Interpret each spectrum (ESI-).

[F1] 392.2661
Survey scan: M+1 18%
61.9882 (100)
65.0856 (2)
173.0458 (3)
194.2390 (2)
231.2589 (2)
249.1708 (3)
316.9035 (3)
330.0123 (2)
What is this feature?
Tentative formulas, best first: C19H38NO7- 0.79. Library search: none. RT 447 s. Energy setting: 30.

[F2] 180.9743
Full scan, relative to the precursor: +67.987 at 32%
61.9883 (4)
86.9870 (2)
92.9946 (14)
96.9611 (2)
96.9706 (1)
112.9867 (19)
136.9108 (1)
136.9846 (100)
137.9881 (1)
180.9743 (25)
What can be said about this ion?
Likely inorganic or metal-containing ion. (p = 0.80). RT 459 s. Energy setting: 30.

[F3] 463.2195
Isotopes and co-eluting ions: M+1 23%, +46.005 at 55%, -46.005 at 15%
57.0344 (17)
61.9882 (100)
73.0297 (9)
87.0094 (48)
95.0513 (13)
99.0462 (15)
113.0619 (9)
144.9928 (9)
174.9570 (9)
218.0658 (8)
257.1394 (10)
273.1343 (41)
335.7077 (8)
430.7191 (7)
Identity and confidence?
Small ions: 87.0094 C3H3O3-, 73.0297 C3H5O2-, 57.0344 C3H5O-. No confident formula. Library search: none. RT 469 s. Energy setting: 30.

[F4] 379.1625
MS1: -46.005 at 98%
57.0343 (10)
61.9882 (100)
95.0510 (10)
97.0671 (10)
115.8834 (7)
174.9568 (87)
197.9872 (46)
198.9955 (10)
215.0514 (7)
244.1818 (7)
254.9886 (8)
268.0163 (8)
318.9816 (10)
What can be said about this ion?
Small ions: 95.0510 C6H7O-, 57.0343 C3H5O-. No confident formula. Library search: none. RT 469 s. Energy setting: 30.

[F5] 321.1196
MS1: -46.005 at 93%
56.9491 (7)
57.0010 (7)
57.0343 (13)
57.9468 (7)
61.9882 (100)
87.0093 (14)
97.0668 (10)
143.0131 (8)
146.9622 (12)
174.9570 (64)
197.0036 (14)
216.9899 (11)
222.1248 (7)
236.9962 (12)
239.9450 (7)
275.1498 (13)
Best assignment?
Best ion formula, uncertain: C13H21O9-. This ion alone may not settle the call. Much of the strong signal is not assigned to this ion. RT 450 s. Energy setting: 30.

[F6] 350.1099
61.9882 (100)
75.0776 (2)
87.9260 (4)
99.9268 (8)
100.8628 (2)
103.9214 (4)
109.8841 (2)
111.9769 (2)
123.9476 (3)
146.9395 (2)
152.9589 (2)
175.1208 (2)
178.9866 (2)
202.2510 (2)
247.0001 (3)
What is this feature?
Tentative formulas, best first: C13H20NO10- 0.23; C14H24NO5S2- 0.11. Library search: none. RT 483 s. Energy setting: 30.

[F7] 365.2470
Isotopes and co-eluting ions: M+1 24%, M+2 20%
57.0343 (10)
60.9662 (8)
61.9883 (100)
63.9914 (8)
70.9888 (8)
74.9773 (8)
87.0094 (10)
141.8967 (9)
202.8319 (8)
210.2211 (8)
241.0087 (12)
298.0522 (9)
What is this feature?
Small ions: 87.0094 C3H3O3-, 57.0343 C3H5O-. No confident formula. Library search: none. RT 480 s. Energy setting: 30.

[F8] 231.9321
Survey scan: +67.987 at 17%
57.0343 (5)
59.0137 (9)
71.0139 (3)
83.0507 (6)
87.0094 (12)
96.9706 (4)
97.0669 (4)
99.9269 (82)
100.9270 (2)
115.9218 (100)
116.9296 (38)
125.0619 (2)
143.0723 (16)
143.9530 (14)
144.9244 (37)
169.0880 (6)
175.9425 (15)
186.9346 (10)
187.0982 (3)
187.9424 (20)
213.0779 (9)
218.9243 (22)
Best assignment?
Likely inorganic or metal-containing ion. (p = 0.80). RT 482 s. Energy setting: 30.

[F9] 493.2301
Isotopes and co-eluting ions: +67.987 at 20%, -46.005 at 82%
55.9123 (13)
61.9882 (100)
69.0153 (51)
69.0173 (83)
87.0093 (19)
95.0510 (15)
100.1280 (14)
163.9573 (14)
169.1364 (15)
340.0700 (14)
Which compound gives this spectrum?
Small ions: 95.0510 C6H7O-, 87.0093 C3H3O3-. No confident formula. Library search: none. RT 488 s. Energy setting: 30.

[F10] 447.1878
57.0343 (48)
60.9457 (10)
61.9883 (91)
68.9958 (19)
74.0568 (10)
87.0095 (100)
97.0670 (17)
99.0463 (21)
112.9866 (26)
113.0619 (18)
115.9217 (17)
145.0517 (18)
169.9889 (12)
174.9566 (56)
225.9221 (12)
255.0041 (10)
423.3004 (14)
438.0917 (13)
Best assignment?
Small ions: 87.0095 C3H3O3-, 57.0343 C3H5O-. No confident formula. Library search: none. The spectrum may be mixed. RT 450 s. Energy setting: 30.

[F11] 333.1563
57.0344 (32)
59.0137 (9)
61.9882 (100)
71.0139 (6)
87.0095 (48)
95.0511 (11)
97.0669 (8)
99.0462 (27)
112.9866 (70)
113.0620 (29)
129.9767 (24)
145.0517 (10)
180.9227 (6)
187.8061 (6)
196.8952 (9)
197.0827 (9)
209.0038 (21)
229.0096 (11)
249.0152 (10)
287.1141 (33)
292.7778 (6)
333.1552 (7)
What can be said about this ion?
Best ion formula, uncertain: C15H25O8-. This spectrum alone may not be enough to confirm it. The spectrum may be mixed. RT 447 s. Energy setting: 30.

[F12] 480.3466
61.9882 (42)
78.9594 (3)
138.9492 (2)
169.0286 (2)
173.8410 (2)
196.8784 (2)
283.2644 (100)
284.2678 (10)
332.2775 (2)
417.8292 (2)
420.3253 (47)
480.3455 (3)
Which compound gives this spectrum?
Best ion formula, uncertain: C24H51NO6P-. (p = 0.51) The spectrum may be mixed. RT 447 s. Energy setting: 30.
Annotated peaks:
  283.2644 = C18H35O2- (loss of C6H16NO4P)
  420.3253 = C22H47NO4P- (loss of C2H4O2)
  480.3455 = precursor

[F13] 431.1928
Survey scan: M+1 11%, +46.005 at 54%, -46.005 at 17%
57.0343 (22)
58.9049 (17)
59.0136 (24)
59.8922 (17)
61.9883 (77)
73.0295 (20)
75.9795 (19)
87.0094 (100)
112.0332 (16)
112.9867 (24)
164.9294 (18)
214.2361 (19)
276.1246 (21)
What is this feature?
Small ions: 87.0094 C3H3O3-, 73.0295 C3H5O2-, 59.0136 C2H3O2-, 57.0343 C3H5O-. No confident formula. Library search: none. RT 450 s. Energy setting: 30.

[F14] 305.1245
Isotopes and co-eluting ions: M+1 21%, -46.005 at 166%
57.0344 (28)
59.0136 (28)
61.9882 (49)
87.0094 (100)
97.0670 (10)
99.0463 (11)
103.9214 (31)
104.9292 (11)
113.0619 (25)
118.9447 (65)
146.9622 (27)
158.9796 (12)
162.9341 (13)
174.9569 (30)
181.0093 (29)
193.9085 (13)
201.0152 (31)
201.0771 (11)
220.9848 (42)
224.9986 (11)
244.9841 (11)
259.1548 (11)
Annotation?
Best ion formula, uncertain: C13H21O8-. This ion alone may not settle the call. Much of the strong signal is not assigned to this ion. RT 480 s. Energy setting: 30.

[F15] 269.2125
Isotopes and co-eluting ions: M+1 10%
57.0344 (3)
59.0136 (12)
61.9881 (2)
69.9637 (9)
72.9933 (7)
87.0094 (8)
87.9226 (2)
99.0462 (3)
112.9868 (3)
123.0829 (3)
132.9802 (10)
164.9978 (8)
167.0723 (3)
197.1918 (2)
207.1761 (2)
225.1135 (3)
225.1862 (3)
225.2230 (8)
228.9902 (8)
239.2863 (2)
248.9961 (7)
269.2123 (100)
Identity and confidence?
Best ion formula, uncertain: C16H29O3-. RT 497 s. Energy setting: 30.

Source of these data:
Organism or sample type: Homo sapiens
Mass spectrometer: Thermo Q Exactive Orbitrap
Extract: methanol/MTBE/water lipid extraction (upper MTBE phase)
Strain: MiaPaCa-2
Material: pancreatic cancer cells
This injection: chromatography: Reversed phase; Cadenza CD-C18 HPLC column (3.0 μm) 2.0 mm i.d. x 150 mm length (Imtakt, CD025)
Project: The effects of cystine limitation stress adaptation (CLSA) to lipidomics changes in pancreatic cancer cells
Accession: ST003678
